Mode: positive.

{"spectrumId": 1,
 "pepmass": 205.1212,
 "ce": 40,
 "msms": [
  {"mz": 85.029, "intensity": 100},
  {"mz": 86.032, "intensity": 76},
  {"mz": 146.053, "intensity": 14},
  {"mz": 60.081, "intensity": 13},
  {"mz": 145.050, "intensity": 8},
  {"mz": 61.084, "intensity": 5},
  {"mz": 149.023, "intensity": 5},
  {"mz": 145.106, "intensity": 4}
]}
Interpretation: Fragments with one fitting formula: 85.029 C4H5O2+, 60.081 C3H10N+. Possible markers: 85.029 (the acylcarnitine marker). The spectrum may be mixed. Eluted at 347 s.

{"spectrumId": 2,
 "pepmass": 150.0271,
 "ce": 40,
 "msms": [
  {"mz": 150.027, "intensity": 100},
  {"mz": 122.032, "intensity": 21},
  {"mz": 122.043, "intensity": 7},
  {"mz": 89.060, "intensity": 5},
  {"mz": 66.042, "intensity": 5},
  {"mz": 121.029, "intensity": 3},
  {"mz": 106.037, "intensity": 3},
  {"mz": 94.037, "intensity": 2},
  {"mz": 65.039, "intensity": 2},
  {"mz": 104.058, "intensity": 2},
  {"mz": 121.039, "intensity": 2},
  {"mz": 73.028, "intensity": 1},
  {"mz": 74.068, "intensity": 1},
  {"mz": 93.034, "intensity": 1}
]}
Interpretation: Neutral losses: CO to 122.032, CO2 to 106.037. Fragments with one fitting formula: 73.028 C3H5O2+. Eluted at 347 s.

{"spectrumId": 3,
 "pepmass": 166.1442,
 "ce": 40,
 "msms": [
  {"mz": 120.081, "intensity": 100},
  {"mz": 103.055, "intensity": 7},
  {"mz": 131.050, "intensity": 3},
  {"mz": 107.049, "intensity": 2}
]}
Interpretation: No confident match or formula. The spectrum may be mixed. Eluted at 348 s.

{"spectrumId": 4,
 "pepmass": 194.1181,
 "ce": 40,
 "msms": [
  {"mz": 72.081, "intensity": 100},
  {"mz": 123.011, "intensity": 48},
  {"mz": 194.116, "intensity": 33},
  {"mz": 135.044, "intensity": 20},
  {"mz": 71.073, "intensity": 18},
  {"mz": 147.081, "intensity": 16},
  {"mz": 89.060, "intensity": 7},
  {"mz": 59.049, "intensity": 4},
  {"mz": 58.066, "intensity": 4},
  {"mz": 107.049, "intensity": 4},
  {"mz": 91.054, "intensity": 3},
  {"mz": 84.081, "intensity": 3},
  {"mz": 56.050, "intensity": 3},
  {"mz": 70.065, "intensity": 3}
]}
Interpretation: Fragments with one fitting formula: 89.060 C4H9O2+, 72.081 C4H10N+. The spectrum may be mixed. Eluted at 348 s.

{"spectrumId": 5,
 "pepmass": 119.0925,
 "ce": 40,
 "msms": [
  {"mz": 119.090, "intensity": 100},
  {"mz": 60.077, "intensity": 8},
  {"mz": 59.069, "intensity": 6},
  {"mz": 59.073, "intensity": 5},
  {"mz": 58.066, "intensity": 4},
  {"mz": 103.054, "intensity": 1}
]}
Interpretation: Fragments with one fitting formula: 58.066 C3H8N+. Eluted at 348 s.

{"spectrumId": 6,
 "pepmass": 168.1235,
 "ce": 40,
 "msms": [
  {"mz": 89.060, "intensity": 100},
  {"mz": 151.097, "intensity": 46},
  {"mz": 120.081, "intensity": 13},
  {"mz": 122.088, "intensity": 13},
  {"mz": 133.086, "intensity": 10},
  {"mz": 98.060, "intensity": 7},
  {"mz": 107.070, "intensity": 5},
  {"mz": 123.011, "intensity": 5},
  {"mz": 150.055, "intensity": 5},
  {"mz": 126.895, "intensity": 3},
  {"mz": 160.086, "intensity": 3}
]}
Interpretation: Likely Triethylene glycol, OCCOCCOCCO (C6H14O4, [M+NH4]+). Class: Organooxygen compounds. Eluted at 349 s.
Structure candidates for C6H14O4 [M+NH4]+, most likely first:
- Triethylene glycol, OCCOCCOCCO: 0.81
- something else: 0.19
Fragment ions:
- m/z 89.060 C4H9O2+ (*CCOCCO)
- m/z 107.070 C4H11O3+ (*OCCOCCO)
- m/z 133.086 C6H13O3+ loss of H2O + NH3
- m/z 151.097 C6H15O4+ loss of NH3

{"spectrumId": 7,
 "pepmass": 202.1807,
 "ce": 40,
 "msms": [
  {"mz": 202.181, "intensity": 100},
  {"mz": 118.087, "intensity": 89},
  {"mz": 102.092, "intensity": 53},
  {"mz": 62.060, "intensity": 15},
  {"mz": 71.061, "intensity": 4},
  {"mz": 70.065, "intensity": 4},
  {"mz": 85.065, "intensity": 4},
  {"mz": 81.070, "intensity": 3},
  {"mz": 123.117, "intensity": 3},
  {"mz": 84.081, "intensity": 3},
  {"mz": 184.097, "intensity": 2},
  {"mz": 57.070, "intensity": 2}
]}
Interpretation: Tentatively 4-Hydroxy-1-(2-hydroxyethyl)-2,2,6,6-tetramethylpiperidine, CC1(C)CC(O)CC(C)(C)N1CCO or a related isomer (C11H23NO2, [M+H]+). Eluted at 350 s.
Structure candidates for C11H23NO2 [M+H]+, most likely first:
- 4-Hydroxy-1-(2-hydroxyethyl)-2,2,6,6-tetramethylpiperidine, CC1(C)CC(O)CC(C)(C)N1CCO: 0.37
- 1-(2-hydroxyethyl)-2,2,5,5-tetramethylpiperidin-4-ol, CC1(C)CN(CCO)C(C)(C)CC1O: 0.06
- 1-hydroxy-2,2,6-trimethyl-6-propylpiperidin-4-ol, CCCC1(C)CC(O)CC(C)(C)N1O: 0.04
- something else: 0.53
Fragment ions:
- m/z 62.060 C2H8NO+
- m/z 70.065 C4H8N+
- m/z 85.065 C5H9O+
- m/z 102.092 C5H12NO+
- m/z 118.087 C5H12NO2+ loss of C6H12
- m/z 202.181 C11H24NO2+ (precursor)

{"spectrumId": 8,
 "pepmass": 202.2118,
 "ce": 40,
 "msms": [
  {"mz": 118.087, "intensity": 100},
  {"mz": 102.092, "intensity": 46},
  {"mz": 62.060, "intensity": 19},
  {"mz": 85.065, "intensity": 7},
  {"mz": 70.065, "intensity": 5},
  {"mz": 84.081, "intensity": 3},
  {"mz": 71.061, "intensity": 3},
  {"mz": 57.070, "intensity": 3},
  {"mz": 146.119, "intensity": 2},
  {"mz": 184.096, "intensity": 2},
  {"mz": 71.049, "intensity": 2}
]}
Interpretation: No confident match or formula. The spectrum may be mixed. Eluted at 351 s.

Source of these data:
Acquired on: Thermo Q Exactive HF-X Orbitrap
Run type: pooled QC
Method: positive ion data-dependent MS/MS
Run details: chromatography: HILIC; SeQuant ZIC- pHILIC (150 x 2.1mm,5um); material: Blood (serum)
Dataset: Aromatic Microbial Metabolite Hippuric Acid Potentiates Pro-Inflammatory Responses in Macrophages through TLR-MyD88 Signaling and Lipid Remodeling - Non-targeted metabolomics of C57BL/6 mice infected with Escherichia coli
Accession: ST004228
